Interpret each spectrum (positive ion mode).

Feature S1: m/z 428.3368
55.0550|0.22[C4H7+] 57.0706|0.27[C4H9+] 67.0548|0.45[C5H7+] 69.0705|0.60[C5H9+] 71.0497|0.34[C4H7O+] 74.0970|0.87[C4H12N+] 79.0547|0.22[C6H7+] 81.0704|0.92[C6H9+] 83.0860|0.40[C6H11+] 91.0544|0.22[C7H7+] 93.0704|0.52[C7H9+] 95.0859|1.00[C7H11+] 97.1016|0.24[C7H13+] 104.0709|0.97[C4H10NO2+] 105.0701|0.40[C8H9+] 107.0857|0.66[C8H11+] 109.1015|0.62[C8H13+] 119.0857|0.43[C9H11+] 121.1015|0.56 123.1169|0.60[C9H15+] 131.0856|0.29 133.1012|0.60 135.0803|0.22[C9H11O+] 135.1169|0.58 145.1011|0.44 147.0440|0.66[C9H7O2+] 147.0806|0.24[C10H11O+] 147.1168|0.35 149.0964|0.22 149.1324|0.23[C11H17+] 157.1013|0.21[C12H13+] 159.1166|0.36 161.1324|0.24[C12H17+] 171.1162|0.22 173.1324|0.26 216.9218|0.32
Call: Tentative composition C24H46NO5+. Estimated probability 0.81. Retention time: 9.4 min.

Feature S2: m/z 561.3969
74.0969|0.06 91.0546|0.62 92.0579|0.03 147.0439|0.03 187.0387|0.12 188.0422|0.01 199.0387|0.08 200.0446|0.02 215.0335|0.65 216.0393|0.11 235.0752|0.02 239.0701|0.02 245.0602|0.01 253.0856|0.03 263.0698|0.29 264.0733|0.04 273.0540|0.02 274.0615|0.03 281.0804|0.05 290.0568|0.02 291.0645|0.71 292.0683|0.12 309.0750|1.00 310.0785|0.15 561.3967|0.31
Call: The ion is C28H58NaO9+. This ion alone may not settle the call. Retention time: 9.5 min.

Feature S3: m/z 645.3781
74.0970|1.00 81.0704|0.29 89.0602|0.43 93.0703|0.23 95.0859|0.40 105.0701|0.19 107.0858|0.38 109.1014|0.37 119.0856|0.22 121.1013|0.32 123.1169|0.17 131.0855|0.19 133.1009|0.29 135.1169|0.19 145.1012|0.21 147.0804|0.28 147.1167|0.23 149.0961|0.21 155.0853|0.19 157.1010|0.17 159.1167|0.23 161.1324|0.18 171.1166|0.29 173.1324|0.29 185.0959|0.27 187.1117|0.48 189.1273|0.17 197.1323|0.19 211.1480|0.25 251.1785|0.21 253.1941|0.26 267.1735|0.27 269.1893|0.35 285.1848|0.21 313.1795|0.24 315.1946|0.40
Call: Small ions: 161.1324 C12H17+, 157.1010 C12H13+, 155.0853 C12H11+, 123.1169 C9H15+, 119.0856 C9H11+, 109.1014 C8H13+, 107.0858 C8H11+, 105.0701 C8H9+, 95.0859 C7H11+, 93.0703 C7H9+, 89.0602 C4H9O2+, 81.0704 C6H9+. Often a marker: 89.0602 (polyethylene glycol unit); isomers are possible. Retention time: 9.4 min.

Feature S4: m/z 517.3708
57.0705|0.02[C4H9+] 67.0548|0.01[C5H7+] 69.0705|0.01[C5H9+] 71.0497|0.01[C4H7O+] 74.0970|0.15 79.0548|0.01[C6H7+] 81.0704|0.03[C6H9+] 83.0859|0.01[C6H11+] 93.0703|0.02[C7H9+] 95.0859|0.03[C7H11+] 105.0699|0.01[C8H9+] 107.0857|0.03[C8H11+] 109.1012|0.03[C8H13+] 119.0856|0.02[C9H11+] 121.1015|0.02 123.1168|0.02[C9H15+] 131.0855|0.01 133.1011|0.02 135.1170|0.02 137.0596|0.01[C8H9O2+] 145.1014|0.01 147.0438|0.01[C9H7O2+] 147.0805|0.01[C10H11O+] 147.1167|0.02 149.0962|0.02 157.1010|0.01[C12H13+] 159.1170|0.01 167.1065|0.01[C10H15O2+] 171.1164|0.01 173.1329|0.02 175.1118|0.01[C12H15O+] 175.1481|0.01[C13H19+] 183.1171|0.01[C14H15+] 187.1478|0.01[C14H19+] 191.1794|0.01[C14H23+] 517.3707|1.00[precursor]
Call: C26H54NaO8+; most likely C26H54O8 as [M+Na]+. No structure assigned. This ion alone may not settle the call. Estimated probability 0.82. Retention time: 9.6 min.

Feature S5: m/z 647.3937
57.0705|0.13[C4H9+] 74.0970|1.00 81.0703|0.21[C6H9+] 93.0703|0.17[C7H9+] 95.0859|0.26[C7H11+] 107.0858|0.26[C8H11+] 109.1014|0.28[C8H13+] 119.0857|0.16[C9H11+] 121.1013|0.21 123.1170|0.15[C9H15+] 131.0854|0.16 133.1012|0.24 135.1167|0.15 145.1012|0.17 147.0802|0.17[C10H11O+] 147.1167|0.16 149.0962|0.20 159.1168|0.17 171.1165|0.22 173.1324|0.26 185.0962|0.12[C13H13O+] 187.1116|0.35[C13H15O+] 189.1278|0.15[C13H17O+] 197.1321|0.16[C15H17+] 199.1478|0.12[C15H19+] 211.1479|0.18[C16H19+] 251.1790|0.15[C19H23+] 253.1946|0.21[C19H25+] 267.1733|0.13 269.1888|0.27 271.2049|0.17[C19H27O+] 285.1844|0.12[C19H25O2+] 299.1998|0.13[C20H27O2+] 313.1786|0.12 315.1951|0.28[C20H27O3+] 317.2104|0.15[C20H29O3+]
Call: Tentative composition C40H55O7+. This ion alone may not settle the call. Estimated probability 0.59. Retention time: 9.6 min.

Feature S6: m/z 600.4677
57.0705|0.17[C4H9+] 67.0548|0.09[C5H7+] 69.0705|0.08[C5H9+] 71.0861|0.08[C5H11+] 74.0970|1.00 81.0704|0.14[C6H9+] 85.0654|0.05[C5H9O+] 89.0602|0.41[C4H9O2+] 93.0702|0.10[C7H9+] 95.0859|0.15[C7H11+] 105.0702|0.07[C8H9+] 107.0492|0.07[C7H7O+] 107.0858|0.13[C8H11+] 109.1015|0.13[C8H13+] 119.0856|0.09[C9H11+] 121.1013|0.14 123.1171|0.08[C9H15+] 131.0856|0.08 133.0862|0.17 133.1014|0.11 135.1167|0.09 145.1012|0.09 147.0805|0.06[C10H11O+] 147.1167|0.08 149.0961|0.07 151.1118|0.11[C10H15O+] 157.1012|0.06[C12H13+] 159.1169|0.09 163.1118|0.06[C11H15O+] 171.1170|0.08 173.0961|0.09[C12H13O+] 173.1324|0.09 185.0964|0.07[C13H13O+] 187.1122|0.11[C13H15O+] 191.1794|0.05[C14H23+] 253.1956|0.06[C19H25+]
Call: Tentative composition C30H66NO10+. Estimated probability 0.83. Retention time: 9.6 min.

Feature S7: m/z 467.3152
57.0705|0.23[C4H9+] 67.0548|0.23[C5H7+] 69.0705|0.37[C5H9+] 74.0970|0.69 81.0704|0.58[C6H9+] 83.0861|0.24[C6H11+] 93.0703|0.55[C7H9+] 95.0859|0.68[C7H11+] 97.1016|0.19[C7H13+] 105.0702|0.26[C8H9+] 107.0858|0.65[C8H11+] 109.1015|0.71[C8H13+] 119.0857|0.36[C9H11+] 121.1013|0.54 123.1171|0.31[C9H15+] 125.0962|0.18[C8H13O+] 131.0858|0.25 133.1012|0.56 135.1168|0.52 137.0960|0.19[C9H13O+] 145.1011|0.31 147.0805|0.30[C10H11O+] 147.1170|0.34 149.0961|0.39 149.1323|0.19[C11H17+] 157.1013|0.21[C12H13+] 159.1170|0.34 161.1322|0.27[C12H17+] 163.1119|0.18[C11H15O+] 171.1170|0.24 173.1324|0.41 175.1480|0.20[C13H19+] 187.1117|1.00[C13H15O+] 187.1483|0.21[C14H19+] 269.1889|0.25 315.1943|0.28
Call: Tentative composition C30H43O4+. A better scan would help confirm this. Estimated probability 0.82. Retention time: 9.4 min.

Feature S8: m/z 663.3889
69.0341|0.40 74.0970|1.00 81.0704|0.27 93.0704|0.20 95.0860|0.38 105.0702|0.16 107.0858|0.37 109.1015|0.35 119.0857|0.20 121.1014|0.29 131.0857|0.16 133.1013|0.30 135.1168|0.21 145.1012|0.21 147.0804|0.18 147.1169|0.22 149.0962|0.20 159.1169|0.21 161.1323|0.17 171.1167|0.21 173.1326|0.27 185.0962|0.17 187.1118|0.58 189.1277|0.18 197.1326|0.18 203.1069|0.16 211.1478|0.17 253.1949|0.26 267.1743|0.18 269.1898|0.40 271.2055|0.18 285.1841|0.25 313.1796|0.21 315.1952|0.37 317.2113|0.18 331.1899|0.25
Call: Small ions: 161.1323 C12H17+, 119.0857 C9H11+, 109.1015 C8H13+, 107.0858 C8H11+, 105.0702 C8H9+, 95.0860 C7H11+, 81.0704 C6H9+. Retention time: 9.4 min.

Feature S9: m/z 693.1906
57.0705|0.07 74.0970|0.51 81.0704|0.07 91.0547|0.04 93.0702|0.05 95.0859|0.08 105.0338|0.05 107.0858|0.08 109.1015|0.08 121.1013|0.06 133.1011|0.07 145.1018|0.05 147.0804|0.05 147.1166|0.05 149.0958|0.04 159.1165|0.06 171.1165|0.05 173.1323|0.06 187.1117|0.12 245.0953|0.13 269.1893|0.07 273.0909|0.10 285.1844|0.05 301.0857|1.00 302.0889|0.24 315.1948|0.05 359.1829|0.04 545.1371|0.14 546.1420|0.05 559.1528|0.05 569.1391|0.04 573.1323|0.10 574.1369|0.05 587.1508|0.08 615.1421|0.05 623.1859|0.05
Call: Small ions: 109.1015 C8H13+, 107.0858 C8H11+, 95.0859 C7H11+. Retention time: 9.4 min.

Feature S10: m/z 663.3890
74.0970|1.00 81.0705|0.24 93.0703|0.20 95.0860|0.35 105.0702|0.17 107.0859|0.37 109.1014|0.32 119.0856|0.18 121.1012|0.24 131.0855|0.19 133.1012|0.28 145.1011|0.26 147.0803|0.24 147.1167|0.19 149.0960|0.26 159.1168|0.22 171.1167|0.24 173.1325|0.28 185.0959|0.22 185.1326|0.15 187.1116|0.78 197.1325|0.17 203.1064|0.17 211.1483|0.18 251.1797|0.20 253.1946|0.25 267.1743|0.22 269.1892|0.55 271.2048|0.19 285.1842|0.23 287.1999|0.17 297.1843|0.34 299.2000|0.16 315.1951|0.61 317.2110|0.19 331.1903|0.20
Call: Small ions: 119.0856 C9H11+, 109.1014 C8H13+, 107.0859 C8H11+, 105.0702 C8H9+, 95.0860 C7H11+, 93.0703 C7H9+. Retention time: 9.3 min.

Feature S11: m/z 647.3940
69.0705|0.14[C5H9+] 74.0970|1.00 81.0704|0.21[C6H9+] 93.0704|0.15[C7H9+] 95.0859|0.30[C7H11+] 105.0702|0.14[C8H9+] 107.0858|0.31[C8H11+] 109.1015|0.33[C8H13+] 119.0857|0.17[C9H11+] 121.1013|0.25 123.1169|0.15[C9H15+] 131.0857|0.14 133.1012|0.25 135.1170|0.15 145.1008|0.17 147.0804|0.20[C10H11O+] 147.1170|0.19 149.0963|0.21 159.1167|0.18 171.1168|0.27 173.1325|0.25 185.0960|0.18[C13H13O+] 187.1117|0.39[C13H15O+] 189.1275|0.14[C13H17O+] 197.1322|0.14[C15H17+] 211.1479|0.19[C16H19+] 251.1790|0.16[C19H23+] 253.1945|0.24[C19H25+] 267.1738|0.16[C19H23O+] 269.1893|0.31[C19H25O+] 271.2050|0.15[C19H27O+] 285.1845|0.17[C19H25O2+] 299.1996|0.15 313.1794|0.16[C20H25O3+] 315.1950|0.31[C20H27O3+] 317.2101|0.14
Call: Tentative composition C40H55O7+. This ion alone may not settle the call. Estimated probability 0.57. Retention time: 9.4 min.

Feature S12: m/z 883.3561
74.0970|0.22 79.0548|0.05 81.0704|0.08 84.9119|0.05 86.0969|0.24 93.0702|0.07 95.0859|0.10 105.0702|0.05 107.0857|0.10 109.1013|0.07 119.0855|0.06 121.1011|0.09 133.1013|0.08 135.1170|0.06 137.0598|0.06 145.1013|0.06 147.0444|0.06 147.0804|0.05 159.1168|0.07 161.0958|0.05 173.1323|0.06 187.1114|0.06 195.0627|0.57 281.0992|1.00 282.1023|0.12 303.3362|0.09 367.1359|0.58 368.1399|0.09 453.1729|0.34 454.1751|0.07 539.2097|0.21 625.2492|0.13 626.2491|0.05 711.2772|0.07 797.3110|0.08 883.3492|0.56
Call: Small ions: 161.0958 C11H13O+, 137.0598 C8H9O2+, 119.0855 C9H11+, 109.1013 C8H13+, 107.0857 C8H11+, 95.0859 C7H11+, 93.0702 C7H9+, 86.0969 C5H12N+. Often a marker: 86.0969 (leucine or isoleucine immonium); isomers are possible. Retention time: 9.5 min.

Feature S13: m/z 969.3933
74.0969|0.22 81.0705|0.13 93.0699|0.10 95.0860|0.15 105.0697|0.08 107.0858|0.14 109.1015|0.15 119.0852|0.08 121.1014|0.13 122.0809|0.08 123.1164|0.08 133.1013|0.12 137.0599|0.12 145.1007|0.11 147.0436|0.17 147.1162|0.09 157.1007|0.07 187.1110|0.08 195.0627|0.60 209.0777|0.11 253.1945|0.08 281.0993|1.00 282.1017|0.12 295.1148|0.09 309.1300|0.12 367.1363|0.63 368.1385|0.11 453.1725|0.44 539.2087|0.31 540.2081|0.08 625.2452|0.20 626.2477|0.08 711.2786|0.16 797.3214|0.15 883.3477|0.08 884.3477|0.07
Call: Small ions: 137.0599 C8H9O2+, 122.0809 C4H12NO3+, 119.0852 C9H11+, 109.1015 C8H13+, 107.0858 C8H11+, 105.0697 C8H9+, 95.0860 C7H11+, 93.0699 C7H9+, 74.0969 C4H12N+. Retention time: 9.4 min.

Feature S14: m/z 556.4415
55.0550|0.04 57.0705|0.29[C4H9+] 67.0548|0.04 69.0704|0.06[C5H9+] 71.0861|0.15[C5H11+] 73.0654|0.05[C4H9O+] 74.0970|1.00 75.1003|0.03 81.0703|0.08[C6H9+] 83.0859|0.05[C6H11+] 85.1017|0.08[C6H13+] 87.0446|0.04[C4H7O2+] 89.0601|0.78[C4H9O2+] 90.0636|0.04 93.0702|0.05[C7H9+] 95.0859|0.09[C7H11+] 105.0700|0.04 107.0857|0.08[C8H11+] 109.1015|0.09[C8H13+] 119.0856|0.05[C9H11+] 121.1013|0.07 123.1168|0.04 131.0853|0.04 133.0860|0.31 133.1011|0.07 135.1169|0.04 145.1009|0.05 147.1171|0.05 149.0962|0.04 149.1321|0.03 157.1007|0.03 159.1167|0.03 171.1169|0.04 173.1324|0.04 177.1120|0.07[C8H17O4+] 187.1116|0.07[C13H15O+]
Call: Tentative composition C28H62NO9+. Estimated probability 0.85. Retention time: 9.6 min.

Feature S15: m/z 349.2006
69.0705|0.45[C5H9+] 74.0970|0.38 81.0704|0.62[C6H9+] 93.0702|0.54[C7H9+] 95.0859|0.83[C7H11+] 105.0701|0.35[C8H9+] 107.0858|1.00[C8H11+] 109.1014|0.80[C8H13+] 119.0857|0.51[C9H11+] 121.1013|0.58 123.1169|0.33[C9H15+] 131.0854|0.32 133.1014|0.51 135.0804|0.34[C9H11O+] 135.1167|0.32 137.0962|0.30[C9H13O+] 145.1010|0.44 147.0807|0.30[C10H11O+] 147.1169|0.40 149.0963|0.47 157.1007|0.32[C12H13+] 159.1168|0.55 161.1323|0.29[C12H17+] 167.1066|0.61[C10H15O2+] 171.1170|0.67 173.1325|0.50 175.1115|0.42[C12H15O+] 185.1329|0.29[C14H17+] 197.1333|0.34[C15H17+] 215.1427|0.33[C15H19O+] 257.1899|0.85[C18H25O+ (C2H4O4 lost)] 285.1844|0.81[C19H25O2+ (CH2O2 + H2O lost)] 287.2005|0.48[C19H27O2+ (CH2O3 lost)] 303.1943|0.44 331.1902|0.46[C20H27O4+ (H2O lost)] 349.2053|0.31
Call: C20H29O5+; most likely C20H28O5 as [M+H]+. No structure assigned. Estimated probability 0.84. Retention time: 9.3 min.

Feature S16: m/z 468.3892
55.0549|0.04[C4H7+] 57.0706|0.05[C4H9+] 67.0548|0.06[C5H7+] 69.0705|0.08[C5H9+] 74.0969|0.10 81.0704|0.12[C6H9+] 83.0860|0.09[C6H11+] 89.0601|1.00 90.0635|0.04 93.0702|0.11[C7H9+] 95.0858|0.15[C7H11+] 97.1017|0.04 105.0702|0.05[C8H9+] 107.0857|0.13[C8H11+] 109.1014|0.15[C8H13+] 119.0855|0.10[C9H11+] 121.1013|0.14 123.0805|0.04 123.1170|0.06[C9H15+] 131.0854|0.05 133.0855|0.44 133.1008|0.13 135.1168|0.11 145.1011|0.06 147.1168|0.08 149.0958|0.04 149.1324|0.06[C11H17+] 159.1169|0.07 161.1325|0.06[C12H17+] 171.1168|0.04 173.1324|0.07 175.1480|0.04[C13H19+] 177.1115|0.11 187.1118|0.07[C13H15O+] 187.1481|0.04[C14H19+] 283.1744|0.12[C12H27O7+]
Call: C24H54NO7+; most likely C24H50O7 as [M+NH4]+. No structure assigned. A better scan would help confirm this. Estimated probability 0.73. Retention time: 9.6 min.
Possible structures for C24H50O7 [M+NH4]+ (probability): 35% Hexaethylene glycol monododecyl ether, CCCCCCCCCCCCOCCOCCOCCOCCOCCOCCO; 65% none of these

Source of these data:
Source given for the study: environmental samples
MS platform: Q Exactive HF
Study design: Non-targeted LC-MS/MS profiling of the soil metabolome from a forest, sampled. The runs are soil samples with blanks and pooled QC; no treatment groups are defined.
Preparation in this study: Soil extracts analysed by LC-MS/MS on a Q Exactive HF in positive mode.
Material: forest soil
Setting: forest
Method: positive mode LC-MS/MS, Q Exactive HF
Project: Tuebingen Forest Soil Meta-Metabolome
